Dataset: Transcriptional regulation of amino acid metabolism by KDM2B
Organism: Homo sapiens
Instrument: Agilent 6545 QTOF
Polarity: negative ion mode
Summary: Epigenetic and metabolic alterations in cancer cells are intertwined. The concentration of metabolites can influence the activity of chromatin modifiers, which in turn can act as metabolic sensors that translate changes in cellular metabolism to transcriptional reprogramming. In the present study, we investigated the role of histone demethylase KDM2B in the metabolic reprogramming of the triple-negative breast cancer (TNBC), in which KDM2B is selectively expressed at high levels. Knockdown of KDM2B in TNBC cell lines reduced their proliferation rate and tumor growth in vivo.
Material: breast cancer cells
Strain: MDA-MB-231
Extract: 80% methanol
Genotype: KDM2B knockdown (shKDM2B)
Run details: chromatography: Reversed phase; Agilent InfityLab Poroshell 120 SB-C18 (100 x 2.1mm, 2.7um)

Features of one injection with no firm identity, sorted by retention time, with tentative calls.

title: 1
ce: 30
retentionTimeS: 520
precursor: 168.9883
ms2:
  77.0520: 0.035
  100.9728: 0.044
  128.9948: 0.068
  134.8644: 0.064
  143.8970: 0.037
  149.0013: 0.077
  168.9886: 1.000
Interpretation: Likely inorganic or metal-containing ion. A better scan would help confirm this.

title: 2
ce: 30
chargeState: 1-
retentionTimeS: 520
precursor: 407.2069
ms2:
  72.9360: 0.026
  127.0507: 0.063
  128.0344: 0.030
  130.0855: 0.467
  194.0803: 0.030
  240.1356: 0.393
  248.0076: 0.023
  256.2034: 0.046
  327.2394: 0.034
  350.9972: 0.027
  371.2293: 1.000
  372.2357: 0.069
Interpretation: Composition C17H32ClN4O5-; not identified further. This ion alone may not settle the call.

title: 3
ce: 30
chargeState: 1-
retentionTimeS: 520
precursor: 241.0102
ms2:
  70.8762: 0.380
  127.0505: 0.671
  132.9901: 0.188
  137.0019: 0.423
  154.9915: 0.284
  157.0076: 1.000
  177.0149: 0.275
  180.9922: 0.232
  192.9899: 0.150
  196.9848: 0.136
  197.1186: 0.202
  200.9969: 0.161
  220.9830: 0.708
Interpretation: Composition C6H4F7O2-; not identified further. A better scan would help confirm this.

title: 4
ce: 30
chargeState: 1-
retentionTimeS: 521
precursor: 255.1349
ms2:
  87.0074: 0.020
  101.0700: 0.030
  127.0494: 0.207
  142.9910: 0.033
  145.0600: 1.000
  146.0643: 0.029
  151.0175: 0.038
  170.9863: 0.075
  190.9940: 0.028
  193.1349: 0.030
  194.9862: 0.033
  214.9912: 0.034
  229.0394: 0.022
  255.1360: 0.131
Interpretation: Ion formula probably C12H19N2O4-. This spectrum alone may not be enough to confirm it.
Peaks:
127.0494 C5H7N2O2-
145.0600 C5H9N2O3-
255.1360 C12H19N2O4- precursor
Ranked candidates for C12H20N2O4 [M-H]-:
5-amino-2-(hept-2-enoylamino)-5-oxopentanoic acid, CCCCC=CC(=O)NC(CCC(N)=O)C(=O)O (in silico), p=8%
N(2)-[(2E)-3-methylhex-2-enoyl]-glutamine, CCCC(C)=CC(=O)NC(CCC(N)=O)C(=O)O, p=5%
other, p=87%

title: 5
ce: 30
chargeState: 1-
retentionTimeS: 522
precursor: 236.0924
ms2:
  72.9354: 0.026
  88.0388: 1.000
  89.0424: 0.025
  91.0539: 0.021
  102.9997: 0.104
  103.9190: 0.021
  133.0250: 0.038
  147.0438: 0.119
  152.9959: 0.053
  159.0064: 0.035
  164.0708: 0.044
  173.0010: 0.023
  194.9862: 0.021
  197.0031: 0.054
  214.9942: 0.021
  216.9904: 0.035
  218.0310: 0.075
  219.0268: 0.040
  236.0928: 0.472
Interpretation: Ion formula probably C12H14NO4-. This spectrum alone may not be enough to confirm it.
Peaks:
88.0388 C3H6NO2-
147.0438 C9H7O2-
164.0708 C9H10NO2-
236.0928 C12H14NO4- precursor

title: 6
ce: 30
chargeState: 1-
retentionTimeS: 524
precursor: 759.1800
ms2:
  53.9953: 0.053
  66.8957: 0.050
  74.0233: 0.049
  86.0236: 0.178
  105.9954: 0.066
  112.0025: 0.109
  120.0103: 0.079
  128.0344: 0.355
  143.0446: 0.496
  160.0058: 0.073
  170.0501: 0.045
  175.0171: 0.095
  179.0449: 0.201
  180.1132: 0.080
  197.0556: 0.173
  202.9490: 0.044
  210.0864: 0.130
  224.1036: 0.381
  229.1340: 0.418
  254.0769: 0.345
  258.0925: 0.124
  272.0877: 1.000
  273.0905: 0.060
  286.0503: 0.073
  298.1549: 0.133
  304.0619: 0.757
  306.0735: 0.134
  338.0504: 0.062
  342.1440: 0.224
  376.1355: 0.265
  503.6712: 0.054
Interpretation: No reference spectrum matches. No confident formula.

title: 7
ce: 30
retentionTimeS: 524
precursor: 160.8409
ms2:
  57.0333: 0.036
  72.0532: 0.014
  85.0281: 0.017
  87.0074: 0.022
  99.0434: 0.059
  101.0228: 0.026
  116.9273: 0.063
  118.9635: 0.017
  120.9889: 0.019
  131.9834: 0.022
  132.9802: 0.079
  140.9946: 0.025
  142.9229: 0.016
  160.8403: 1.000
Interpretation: Likely inorganic or metal-containing ion. A better scan would help confirm this.

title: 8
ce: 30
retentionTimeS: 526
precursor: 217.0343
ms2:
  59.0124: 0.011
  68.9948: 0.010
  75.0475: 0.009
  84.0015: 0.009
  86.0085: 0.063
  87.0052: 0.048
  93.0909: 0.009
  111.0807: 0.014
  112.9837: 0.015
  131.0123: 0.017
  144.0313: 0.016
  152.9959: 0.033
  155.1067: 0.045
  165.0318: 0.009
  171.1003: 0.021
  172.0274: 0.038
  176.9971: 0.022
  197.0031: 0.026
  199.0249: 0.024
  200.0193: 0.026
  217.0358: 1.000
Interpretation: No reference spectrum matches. No confident formula.

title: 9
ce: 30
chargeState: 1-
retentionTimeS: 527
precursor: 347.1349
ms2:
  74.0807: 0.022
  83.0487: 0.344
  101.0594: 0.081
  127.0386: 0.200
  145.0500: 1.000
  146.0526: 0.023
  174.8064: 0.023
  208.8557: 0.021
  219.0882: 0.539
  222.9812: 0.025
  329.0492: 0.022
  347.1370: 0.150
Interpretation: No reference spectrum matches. Formula candidates: C16H19N4O5- 0.17.

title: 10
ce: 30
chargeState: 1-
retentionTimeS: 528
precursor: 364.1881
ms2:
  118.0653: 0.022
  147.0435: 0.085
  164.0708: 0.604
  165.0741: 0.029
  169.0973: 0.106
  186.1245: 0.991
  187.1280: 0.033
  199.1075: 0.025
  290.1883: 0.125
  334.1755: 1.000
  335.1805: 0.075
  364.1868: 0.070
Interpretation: [M-H]- of C18H27N3O5; a weak lead is Leu-Ser-Phe, CC(C)CC(N)C(=O)NC(CO)C(=O)NC(Cc1ccccc1)C(=O)O or something close to it. Likely class: Polypeptides.
Peaks:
147.0435 C9H7O2-
164.0708 C9H10NO2-
169.0973 C8H13N2O2-
334.1755 C17H24N3O4-
364.1868 C18H26N3O5- precursor
Ranked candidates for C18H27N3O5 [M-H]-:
Leu-Ser-Phe, CC(C)CC(N)C(=O)NC(CO)C(=O)NC(Cc1ccccc1)C(=O)O, p=19%
Ile-Ser-Phe, CCC(C)C(N)C(=O)NC(CO)C(=O)NC(Cc1ccccc1)C(=O)O, p=10%
other, p=71%

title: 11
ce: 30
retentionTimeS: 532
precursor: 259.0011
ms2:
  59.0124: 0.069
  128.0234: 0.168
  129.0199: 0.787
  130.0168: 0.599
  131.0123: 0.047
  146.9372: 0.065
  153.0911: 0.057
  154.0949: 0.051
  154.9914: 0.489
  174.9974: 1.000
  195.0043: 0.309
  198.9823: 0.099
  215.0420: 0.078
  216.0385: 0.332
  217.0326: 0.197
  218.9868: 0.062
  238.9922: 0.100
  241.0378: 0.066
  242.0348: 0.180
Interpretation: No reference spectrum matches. No confident formula. Precursor loses HF to 238.9922.

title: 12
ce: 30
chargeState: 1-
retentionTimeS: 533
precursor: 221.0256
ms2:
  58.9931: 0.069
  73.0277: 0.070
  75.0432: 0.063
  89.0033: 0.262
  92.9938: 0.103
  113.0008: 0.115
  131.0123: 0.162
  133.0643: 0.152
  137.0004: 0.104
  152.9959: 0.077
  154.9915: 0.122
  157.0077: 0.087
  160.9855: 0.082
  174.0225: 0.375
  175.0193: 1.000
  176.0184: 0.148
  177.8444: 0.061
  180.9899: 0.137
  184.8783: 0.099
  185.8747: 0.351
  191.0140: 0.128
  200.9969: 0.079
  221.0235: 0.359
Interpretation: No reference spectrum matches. No confident formula. Precursor loses CH2O to 191.0140, CH2O2 to 175.0193.

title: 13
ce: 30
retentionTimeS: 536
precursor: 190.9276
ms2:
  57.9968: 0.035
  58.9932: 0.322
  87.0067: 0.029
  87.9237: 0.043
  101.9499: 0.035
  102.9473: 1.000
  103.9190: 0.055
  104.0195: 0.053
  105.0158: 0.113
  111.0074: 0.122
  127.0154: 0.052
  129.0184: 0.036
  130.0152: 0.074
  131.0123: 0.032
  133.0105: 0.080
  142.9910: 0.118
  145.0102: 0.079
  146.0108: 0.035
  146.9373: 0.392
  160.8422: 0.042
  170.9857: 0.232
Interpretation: Likely inorganic or metal-containing ion.

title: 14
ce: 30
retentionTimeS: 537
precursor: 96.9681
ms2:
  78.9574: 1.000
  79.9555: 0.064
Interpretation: Likely inorganic or metal-containing ion.

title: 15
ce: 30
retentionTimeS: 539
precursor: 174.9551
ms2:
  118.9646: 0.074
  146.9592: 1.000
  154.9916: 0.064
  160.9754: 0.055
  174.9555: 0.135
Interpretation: Likely calcium adduct ion: CaC3H3O6-. A better scan would help confirm this.

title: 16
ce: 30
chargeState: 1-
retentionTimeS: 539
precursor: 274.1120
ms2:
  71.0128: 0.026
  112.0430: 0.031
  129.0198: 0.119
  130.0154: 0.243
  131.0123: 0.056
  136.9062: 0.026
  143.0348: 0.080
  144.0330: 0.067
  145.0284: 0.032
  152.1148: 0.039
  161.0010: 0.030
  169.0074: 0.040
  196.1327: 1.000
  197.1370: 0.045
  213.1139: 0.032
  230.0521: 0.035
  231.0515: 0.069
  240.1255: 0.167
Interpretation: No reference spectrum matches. Formula candidates: C12H20NO4S- 0.16.
